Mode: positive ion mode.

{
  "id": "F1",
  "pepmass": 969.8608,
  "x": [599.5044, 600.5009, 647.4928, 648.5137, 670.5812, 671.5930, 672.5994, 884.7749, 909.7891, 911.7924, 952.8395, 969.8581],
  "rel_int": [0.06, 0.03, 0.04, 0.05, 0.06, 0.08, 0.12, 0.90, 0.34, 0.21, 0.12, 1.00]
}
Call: Tentative composition C62H114NO6+. The selected precursor is its M+1 isotope peak. Confidence 0.82. Retention 647 s.

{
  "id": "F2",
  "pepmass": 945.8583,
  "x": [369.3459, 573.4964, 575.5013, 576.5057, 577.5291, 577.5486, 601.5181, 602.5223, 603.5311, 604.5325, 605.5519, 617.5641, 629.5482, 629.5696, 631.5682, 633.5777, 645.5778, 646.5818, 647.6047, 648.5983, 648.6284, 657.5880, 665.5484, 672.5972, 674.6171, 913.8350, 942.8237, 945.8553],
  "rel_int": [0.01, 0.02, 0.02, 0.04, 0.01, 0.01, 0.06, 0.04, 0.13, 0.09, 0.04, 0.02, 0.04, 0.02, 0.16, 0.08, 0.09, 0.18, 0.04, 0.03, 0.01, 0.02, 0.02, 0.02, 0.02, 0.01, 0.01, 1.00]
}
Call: Tentative composition C59H113N2O6+. Another ion of the same compound would help confirm this. Confidence 0.82. Retention 652 s.
Peaks: 577.5291 C36H69N2O3+; 603.5311 C34H71N2O6+; 604.5325 C38H70NO4+; 605.5519 C39H73O4+; 617.5641 C39H73N2O3+; 629.5696 C38H77O6+; 631.5682 C41H75O4+; 633.5777 C36H77N2O6+; 645.5778 C37H77N2O6+; 648.6284 C42H82NO3+; 665.5484 C39H73N2O6+; 672.5972 C43H78NO4+; 913.8350 C58H109N2O5+ (CH4O lost); 945.8553 precursor

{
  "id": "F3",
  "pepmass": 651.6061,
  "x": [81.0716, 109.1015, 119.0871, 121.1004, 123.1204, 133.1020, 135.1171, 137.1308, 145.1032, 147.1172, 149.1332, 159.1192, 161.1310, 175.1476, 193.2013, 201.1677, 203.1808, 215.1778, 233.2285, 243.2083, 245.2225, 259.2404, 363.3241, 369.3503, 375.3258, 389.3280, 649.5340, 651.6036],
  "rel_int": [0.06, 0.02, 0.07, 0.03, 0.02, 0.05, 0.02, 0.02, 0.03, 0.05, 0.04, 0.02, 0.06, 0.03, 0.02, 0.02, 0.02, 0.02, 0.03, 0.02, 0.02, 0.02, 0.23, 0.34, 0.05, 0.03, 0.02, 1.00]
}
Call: Small ions: 149.1332 C11H17+, 147.1172 C11H15+, 135.1171 C10H15+, 133.1020 C10H13+. Retention 653 s.

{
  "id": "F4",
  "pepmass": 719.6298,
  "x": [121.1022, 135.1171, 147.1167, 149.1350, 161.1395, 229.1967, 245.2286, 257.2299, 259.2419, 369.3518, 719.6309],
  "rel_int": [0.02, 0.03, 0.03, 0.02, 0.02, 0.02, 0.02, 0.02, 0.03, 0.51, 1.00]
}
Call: [M+H]+ of C49H82O3; a weak lead is CCCCCc1oc(CCCCCCCCCCC(=O)OC2CCC3(C)C(=CCC4C3CCC3(C)C(C(C)CCCC(C)C)CCC43)C2)c(C)c1C or something close to it. Class: Steroids and steroid derivatives. A better scan would help confirm this. Confidence 0.51. Retention 653 s.
Chance of each structure for C49H82O3 [M+H]+: CCCCCc1oc(CCCCCCCCCCC(=O)OC2CCC3(C)C(=CCC4C3CCC3(C)C(C(C)CCCC(C)C)CCC43)C2)c(C)c1C (0.15); CCCc1oc(CCCCCCCCCCCCC(=O)OC2CCC3(C)C(=CCC4C3CCC3(C)C(C(C)CCCC(C)C)CCC43)C2)c(C)c1C (0.11); not listed (0.74)
Peaks: 135.1171 C10H15+; 147.1167 C11H15+; 259.2419 C19H31+; 369.3518 C27H45+; 719.6309 precursor

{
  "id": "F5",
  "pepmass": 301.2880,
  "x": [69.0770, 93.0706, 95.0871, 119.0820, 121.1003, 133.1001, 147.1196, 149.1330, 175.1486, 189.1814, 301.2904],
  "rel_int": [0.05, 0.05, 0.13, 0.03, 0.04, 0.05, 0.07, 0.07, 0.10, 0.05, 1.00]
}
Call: Tentative composition C22H37+. Retention 655 s.

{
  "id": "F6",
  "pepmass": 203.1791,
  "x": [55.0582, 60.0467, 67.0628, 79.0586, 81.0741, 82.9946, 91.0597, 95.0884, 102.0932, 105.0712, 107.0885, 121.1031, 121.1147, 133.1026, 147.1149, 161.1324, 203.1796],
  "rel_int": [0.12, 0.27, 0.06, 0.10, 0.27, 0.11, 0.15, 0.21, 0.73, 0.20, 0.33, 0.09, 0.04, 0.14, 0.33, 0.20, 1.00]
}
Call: The ion is C15H23+. Much of the strong signal is not assigned to this ion. Retention 657 s.

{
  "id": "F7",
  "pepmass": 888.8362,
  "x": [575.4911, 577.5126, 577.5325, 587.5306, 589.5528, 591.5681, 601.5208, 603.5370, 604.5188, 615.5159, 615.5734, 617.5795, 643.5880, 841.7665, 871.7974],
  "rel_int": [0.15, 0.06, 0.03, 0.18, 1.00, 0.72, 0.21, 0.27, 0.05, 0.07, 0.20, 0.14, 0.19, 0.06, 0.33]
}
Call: The ion is C57H110NO5+. A better scan would help confirm this. Retention 659 s.

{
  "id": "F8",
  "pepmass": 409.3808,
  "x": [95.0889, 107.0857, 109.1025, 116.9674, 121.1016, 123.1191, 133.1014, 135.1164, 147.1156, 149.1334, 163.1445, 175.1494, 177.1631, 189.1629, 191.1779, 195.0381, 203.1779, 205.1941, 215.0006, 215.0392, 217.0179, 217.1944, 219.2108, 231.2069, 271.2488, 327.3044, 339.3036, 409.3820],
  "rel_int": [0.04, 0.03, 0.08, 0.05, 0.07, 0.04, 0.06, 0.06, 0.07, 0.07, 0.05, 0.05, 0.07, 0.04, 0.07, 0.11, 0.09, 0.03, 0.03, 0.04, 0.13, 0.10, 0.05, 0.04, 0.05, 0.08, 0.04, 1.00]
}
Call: The ion is C30H49+. A better scan would help confirm this. Retention 660 s.

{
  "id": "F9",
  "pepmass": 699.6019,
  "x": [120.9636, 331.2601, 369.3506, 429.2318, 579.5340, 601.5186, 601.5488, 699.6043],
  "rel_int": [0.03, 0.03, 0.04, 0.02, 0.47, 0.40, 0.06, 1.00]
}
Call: Likely inorganic or metal-containing ion. Confidence 0.80. Retention 663 s.

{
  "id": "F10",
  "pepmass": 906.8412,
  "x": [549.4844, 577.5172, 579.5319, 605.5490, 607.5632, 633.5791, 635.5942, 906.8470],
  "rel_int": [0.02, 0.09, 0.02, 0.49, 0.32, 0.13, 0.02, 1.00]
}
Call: Tentative composition C57H110NO6+. Retention 663 s.

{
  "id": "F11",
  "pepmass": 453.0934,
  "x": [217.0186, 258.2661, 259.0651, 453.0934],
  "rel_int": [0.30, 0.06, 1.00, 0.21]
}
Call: Candidate ion formulas, none certain: C20H22O10P+ (score 0.19, explains 88%). Retention 670 s.

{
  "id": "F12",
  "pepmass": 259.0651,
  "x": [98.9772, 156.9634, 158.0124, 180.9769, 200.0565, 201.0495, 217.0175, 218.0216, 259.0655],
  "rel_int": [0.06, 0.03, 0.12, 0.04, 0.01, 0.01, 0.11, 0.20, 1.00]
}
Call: Probably not a sample metabolite as such: iron adduct ion, FeC13H17NO+. Confidence 0.67. Retention 686 s.

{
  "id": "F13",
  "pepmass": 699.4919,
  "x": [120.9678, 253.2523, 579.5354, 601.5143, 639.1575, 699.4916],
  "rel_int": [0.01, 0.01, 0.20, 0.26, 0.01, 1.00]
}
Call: The ion is C37H73NaO8P+. A better scan would help confirm this. Retention 690 s.

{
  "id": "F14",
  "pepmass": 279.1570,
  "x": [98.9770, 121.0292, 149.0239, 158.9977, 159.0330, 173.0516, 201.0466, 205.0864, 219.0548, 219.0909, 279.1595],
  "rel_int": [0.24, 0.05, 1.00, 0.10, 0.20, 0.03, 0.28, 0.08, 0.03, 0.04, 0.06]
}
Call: Probably not a sample metabolite as such: calcium adduct ion, CaC10H27N2O4+. Confidence 0.73. Retention 764 s.

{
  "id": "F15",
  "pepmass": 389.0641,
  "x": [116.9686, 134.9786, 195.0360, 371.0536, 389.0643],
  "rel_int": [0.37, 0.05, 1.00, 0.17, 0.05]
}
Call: The ion at 195.0360 would be the monomer if this is a proton-bound dimer. Mass differences fit H2O to 371.0536. Retention 773 s.

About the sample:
Organism: Homo sapiens
Material: plasma
Method: QTOF positive mode
Project: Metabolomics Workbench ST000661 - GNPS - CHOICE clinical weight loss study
